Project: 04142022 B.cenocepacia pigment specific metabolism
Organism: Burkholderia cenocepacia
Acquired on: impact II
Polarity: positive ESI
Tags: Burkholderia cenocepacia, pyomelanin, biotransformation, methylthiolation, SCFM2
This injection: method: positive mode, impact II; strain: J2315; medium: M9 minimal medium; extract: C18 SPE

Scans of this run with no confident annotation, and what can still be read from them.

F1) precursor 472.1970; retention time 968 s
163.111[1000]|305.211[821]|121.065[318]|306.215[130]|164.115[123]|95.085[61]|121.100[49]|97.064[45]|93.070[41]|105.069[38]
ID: Small ions: 163.111 C11H15O+, 121.065 C8H9O+, 95.085 C7H11+. No confident formula. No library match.

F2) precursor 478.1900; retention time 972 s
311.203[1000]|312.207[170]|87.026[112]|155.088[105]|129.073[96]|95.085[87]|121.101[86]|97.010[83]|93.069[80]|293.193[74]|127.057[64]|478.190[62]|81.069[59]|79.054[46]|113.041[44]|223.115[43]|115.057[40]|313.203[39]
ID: Small ions: 121.101 C9H13+, 95.085 C7H11+, 93.069 C7H9+, 81.069 C6H9+. Formula candidates: C24H32NO7S+ (100% of fragment height). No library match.

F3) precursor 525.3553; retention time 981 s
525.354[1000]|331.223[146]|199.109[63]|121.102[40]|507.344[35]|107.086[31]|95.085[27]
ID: Precursor loses H2O to 507.344. Small ions: 95.085 C7H11+. No confident formula. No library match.

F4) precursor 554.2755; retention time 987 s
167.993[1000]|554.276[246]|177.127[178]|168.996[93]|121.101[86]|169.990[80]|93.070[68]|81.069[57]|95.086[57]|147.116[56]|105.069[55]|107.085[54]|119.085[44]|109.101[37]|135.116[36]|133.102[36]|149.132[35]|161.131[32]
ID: Small ions: 147.116 C11H15+, 121.101 C9H13+, 107.085 C8H11+, 105.069 C8H9+, 95.086 C7H11+, 93.070 C7H9+, 81.069 C6H9+. No confident formula. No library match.

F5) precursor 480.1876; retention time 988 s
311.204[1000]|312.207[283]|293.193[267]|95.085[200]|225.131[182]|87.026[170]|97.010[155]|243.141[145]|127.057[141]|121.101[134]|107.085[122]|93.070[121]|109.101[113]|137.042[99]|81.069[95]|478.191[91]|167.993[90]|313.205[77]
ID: Ion formula probably C24H34NO5S2+.
Assigned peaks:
  81.069 = C6H9+
  87.026 = C4H7S+
  93.070 = C7H9+
  95.085 = C7H11+
  97.010 = C5H5S+
  107.085 = C8H11+
  109.101 = C8H13+
  121.101 = C9H13+
  127.057 = C7H11S+
  137.042 = C8H9S+
  225.131 = C13H21OS+
  243.141 = C13H23O2S+
  293.193 = C18H29OS+
  311.204 = C18H31O2S+

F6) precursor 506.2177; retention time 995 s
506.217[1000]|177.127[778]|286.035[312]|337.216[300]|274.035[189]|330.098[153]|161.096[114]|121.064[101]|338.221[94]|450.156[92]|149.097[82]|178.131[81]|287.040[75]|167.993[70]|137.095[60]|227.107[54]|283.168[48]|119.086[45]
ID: Precursor loses C4H8 to 450.156. Small ions: 119.086 C9H11+. No confident formula. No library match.

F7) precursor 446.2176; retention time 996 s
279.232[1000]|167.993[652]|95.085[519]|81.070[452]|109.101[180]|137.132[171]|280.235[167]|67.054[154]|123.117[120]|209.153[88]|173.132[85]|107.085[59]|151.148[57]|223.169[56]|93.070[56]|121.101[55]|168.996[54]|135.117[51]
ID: Small ions: 173.132 C13H17+, 151.148 C11H19+, 137.132 C10H17+, 135.117 C10H15+, 123.117 C9H15+, 121.101 C9H13+, 109.101 C8H13+, 107.085 C8H11+, 95.085 C7H11+, 93.070 C7H9+, 81.070 C6H9+, 67.054 C5H7+. No confident formula. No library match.

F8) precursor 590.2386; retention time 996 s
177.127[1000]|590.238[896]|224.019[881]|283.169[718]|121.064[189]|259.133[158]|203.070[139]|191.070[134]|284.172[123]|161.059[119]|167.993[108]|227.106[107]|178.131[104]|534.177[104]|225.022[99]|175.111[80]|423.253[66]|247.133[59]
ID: Precursor loses C4H8 to 534.177. Small ions: 121.064 C8H9O+. No confident formula. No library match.

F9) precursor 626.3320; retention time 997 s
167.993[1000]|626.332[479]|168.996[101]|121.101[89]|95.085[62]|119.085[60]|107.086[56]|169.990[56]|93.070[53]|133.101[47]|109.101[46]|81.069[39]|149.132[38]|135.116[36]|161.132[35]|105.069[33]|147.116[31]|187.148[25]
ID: Small ions: 121.101 C9H13+, 119.085 C9H11+, 95.085 C7H11+, 93.070 C7H9+. Formula candidates: C36H52NO4S2+ (95% of fragment height). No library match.

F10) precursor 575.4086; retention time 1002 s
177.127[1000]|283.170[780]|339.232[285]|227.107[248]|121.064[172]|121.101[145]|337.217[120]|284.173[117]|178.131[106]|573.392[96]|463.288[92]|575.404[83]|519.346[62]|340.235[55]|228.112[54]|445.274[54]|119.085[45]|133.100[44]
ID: Small ions: 121.101 C9H13+, 121.064 C8H9O+. No confident formula. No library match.

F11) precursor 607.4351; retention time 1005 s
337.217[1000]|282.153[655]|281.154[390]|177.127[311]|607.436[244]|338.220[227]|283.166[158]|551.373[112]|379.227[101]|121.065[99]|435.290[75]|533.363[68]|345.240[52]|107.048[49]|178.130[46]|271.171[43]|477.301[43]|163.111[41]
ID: Precursor loses C4H8 to 551.373. Small ions: 121.065 C8H9O+. No confident formula. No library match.

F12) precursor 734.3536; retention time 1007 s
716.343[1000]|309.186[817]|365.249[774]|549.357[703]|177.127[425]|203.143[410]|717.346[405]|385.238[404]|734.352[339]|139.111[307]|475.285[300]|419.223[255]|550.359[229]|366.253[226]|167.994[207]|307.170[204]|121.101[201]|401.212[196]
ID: Precursor loses H2O to 716.343. Small ions: 139.111 C9H15O+, 121.101 C9H13+. No confident formula. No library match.

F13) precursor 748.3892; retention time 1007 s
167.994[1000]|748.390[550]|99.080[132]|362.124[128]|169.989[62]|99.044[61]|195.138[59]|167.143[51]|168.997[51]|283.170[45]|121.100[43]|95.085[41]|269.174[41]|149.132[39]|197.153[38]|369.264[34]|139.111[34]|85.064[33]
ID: Small ions: 167.143 C11H19O+, 99.080 C6H11O+, 99.044 C5H7O2+. No confident formula. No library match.

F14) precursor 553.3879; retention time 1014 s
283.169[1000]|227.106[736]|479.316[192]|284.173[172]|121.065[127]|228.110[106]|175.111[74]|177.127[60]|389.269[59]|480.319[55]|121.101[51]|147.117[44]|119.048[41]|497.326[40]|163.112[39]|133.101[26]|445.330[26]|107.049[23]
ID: C35H53O5+; most likely C35H52O5 as [M+H]+. No structure assigned.
Assigned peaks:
  119.048 = C8H7O+
  121.065 = C8H9O+
  121.101 = C9H13+
  147.117 = C11H15+
  175.111 = C12H15O+
  177.127 = C12H17O+
  227.106 = C15H15O2+
  283.169 = C19H23O2+
  479.316 = C31H43O4+ (C4H10O lost)
  497.326 = C31H45O5+ (C4H8 lost)

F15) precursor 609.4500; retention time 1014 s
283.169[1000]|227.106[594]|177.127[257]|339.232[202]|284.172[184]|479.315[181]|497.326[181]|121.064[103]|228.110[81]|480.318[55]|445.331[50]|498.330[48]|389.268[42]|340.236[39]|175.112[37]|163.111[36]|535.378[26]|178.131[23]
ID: C39H61O5+; most likely C39H60O5 as [M+H]+. No structure assigned.
Assigned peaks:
  121.064 = C8H9O+
  177.127 = C12H17O+
  227.106 = C15H15O2+
  283.169 = C19H23O2+
  339.232 = C23H31O2+
  389.268 = C24H37O4+
  445.331 = C28H45O4+
  479.315 = C31H43O4+
  497.326 = C31H45O5+

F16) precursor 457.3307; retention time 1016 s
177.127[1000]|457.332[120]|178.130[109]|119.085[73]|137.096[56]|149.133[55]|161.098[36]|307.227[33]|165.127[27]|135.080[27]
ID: Small ions: 137.096 C9H13O+, 119.085 C9H11+. No confident formula. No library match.

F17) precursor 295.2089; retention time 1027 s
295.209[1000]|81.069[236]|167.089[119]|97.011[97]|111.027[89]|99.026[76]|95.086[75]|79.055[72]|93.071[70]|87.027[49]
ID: Ion formula probably C18H31OS+.
Chance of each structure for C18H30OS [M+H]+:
  [(1S,3S)-3-(5-octylthiophen-2-yl)cyclopentyl]methanol, CCCCCCCCc1ccc(C2CCC(CO)C2)s1 0.12
  other 0.88
Assigned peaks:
  79.055 = C6H7+
  81.069 = C6H9+
  87.027 = C4H7S+
  95.086 = C7H11+
  97.011 = C5H5S+
  99.026 = C5H7S+
  111.027 = C6H7S+
  167.089 = C10H15S+
  295.209 = C18H31OS+ (precursor)

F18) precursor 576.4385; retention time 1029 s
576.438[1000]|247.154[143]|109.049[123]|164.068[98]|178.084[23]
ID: C36H59NNaO3+; most likely C36H59NO3 as [M+Na]+. No structure assigned. This ion alone may not settle the call.
Assigned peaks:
  164.068 = C7H11NNaO2+
  178.084 = C8H13NNaO2+
  576.438 = C36H59NNaO3+ (precursor)

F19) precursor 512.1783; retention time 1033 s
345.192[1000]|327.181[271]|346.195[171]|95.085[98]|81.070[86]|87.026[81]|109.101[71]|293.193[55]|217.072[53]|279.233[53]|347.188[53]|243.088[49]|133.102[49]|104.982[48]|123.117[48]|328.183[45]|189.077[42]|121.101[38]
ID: Small ions: 109.101 C8H13+, 95.085 C7H11+, 81.070 C6H9+. No confident formula. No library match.

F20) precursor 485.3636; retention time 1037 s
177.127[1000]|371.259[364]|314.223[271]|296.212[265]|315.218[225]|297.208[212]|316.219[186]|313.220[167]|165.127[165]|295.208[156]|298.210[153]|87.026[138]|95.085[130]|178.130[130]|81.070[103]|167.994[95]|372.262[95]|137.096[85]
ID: Small ions: 165.127 C11H17O+, 137.096 C9H13O+, 95.085 C7H11+, 81.070 C6H9+. No confident formula. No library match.

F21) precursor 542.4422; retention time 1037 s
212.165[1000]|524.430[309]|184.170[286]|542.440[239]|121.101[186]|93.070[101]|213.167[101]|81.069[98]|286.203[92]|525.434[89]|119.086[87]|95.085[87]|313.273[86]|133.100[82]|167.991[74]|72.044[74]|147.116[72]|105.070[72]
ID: Precursor loses H2O to 524.430. Formula candidates: C31H60NO6+ (80% of fragment height). Top candidate: [M+H]+ of C31H59NO6. If C31H60NO6+: peaks explained: 524.430 C31H58NO5+, 313.273 C19H37O3+, 212.165 C12H22NO2+, 184.170 C11H22NO+, 147.116 C11H15+, 133.100 C10H13+, 121.101 C9H13+, 119.086 C9H11+, 105.070 C8H9+, 95.085 C7H11+, 93.070 C7H9+, 81.069 C6H9+, 72.044 C3H6NO+. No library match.

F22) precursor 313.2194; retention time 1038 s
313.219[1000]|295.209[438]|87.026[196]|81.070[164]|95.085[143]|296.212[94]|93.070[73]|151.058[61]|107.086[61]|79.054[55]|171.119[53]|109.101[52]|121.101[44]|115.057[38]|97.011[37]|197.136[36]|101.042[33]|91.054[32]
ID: Ion formula probably C18H33O2S+.
Assigned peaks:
  79.054 = C6H7+
  81.070 = C6H9+
  87.026 = C4H7S+
  91.054 = C7H7+
  93.070 = C7H9+
  95.085 = C7H11+
  97.011 = C5H5S+
  101.042 = C5H9S+
  107.086 = C8H11+
  109.101 = C8H13+
  115.057 = C6H11S+
  121.101 = C9H13+
  151.058 = C9H11S+
  171.119 = C10H19S+
  197.136 = C12H21S+
  295.209 = C18H31OS+ (H2O lost)
  313.219 = C18H33O2S+ (precursor)

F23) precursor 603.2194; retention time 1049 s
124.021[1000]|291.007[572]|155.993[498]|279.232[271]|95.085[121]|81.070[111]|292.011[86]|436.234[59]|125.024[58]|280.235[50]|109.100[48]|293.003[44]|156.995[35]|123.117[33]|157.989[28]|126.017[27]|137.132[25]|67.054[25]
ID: Small ions: 95.085 C7H11+, 81.070 C6H9+. No confident formula. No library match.

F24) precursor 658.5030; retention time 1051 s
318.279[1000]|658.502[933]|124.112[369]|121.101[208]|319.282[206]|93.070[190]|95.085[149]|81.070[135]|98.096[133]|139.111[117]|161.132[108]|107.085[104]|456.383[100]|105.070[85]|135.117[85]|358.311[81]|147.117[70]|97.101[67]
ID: Formula candidates: C40H68NO6+ (91% of fragment height). If C40H68NO6+: peaks explained: 456.383 C30H50NO2+, 358.311 C24H40NO+, 318.279 C21H36NO+, 161.132 C12H17+, 147.117 C11H15+, 139.111 C9H15O+, 135.117 C10H15+, 121.101 C9H13+, 107.085 C8H11+, 105.070 C8H9+, 97.101 C7H13+, 95.085 C7H11+, 93.070 C7H9+, 81.070 C6H9+. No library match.

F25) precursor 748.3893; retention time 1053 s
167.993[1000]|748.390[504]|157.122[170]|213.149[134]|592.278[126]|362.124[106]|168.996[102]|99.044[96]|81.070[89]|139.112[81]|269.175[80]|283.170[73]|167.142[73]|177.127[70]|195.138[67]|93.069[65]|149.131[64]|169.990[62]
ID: Small ions: 157.122 C9H17O2+, 139.112 C9H15O+, 99.044 C5H7O2+, 93.069 C7H9+, 81.070 C6H9+. No confident formula. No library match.
